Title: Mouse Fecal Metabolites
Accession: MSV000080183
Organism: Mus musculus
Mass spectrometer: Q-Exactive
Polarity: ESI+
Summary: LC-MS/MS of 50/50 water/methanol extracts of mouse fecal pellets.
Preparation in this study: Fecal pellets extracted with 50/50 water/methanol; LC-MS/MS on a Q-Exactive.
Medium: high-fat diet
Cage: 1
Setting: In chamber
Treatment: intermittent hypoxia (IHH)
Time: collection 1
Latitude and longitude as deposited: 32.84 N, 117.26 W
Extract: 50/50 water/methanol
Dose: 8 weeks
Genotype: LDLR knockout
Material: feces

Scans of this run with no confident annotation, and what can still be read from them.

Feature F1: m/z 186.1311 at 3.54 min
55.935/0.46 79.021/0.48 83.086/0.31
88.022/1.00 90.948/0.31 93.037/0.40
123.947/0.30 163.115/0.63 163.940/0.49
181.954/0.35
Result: Ion formula probably C10H20NS+. Much of the strong signal is not assigned to this ion.

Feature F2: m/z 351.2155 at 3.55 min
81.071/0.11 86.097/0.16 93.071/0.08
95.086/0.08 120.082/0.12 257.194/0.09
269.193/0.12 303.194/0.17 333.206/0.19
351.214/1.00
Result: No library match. No formula scored well. Mass differences fit H2O to 333.206. Small ions: 95.086 C7H11+, 93.071 C7H9+, 86.097 C5H12N+, 81.071 C6H9+. Commonly read as 86.097 (leucine or isoleucine immonium), though other structures fit.

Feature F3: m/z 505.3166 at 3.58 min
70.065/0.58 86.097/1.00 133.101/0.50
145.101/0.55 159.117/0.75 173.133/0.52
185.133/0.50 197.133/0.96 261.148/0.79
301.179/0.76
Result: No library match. No formula scored well. Small ions: 159.117 C12H15+, 133.101 C10H13+, 86.097 C5H12N+, 70.065 C4H8N+. Commonly read as 86.097 (leucine or isoleucine immonium), 70.065 (proline immonium), though other structures fit.
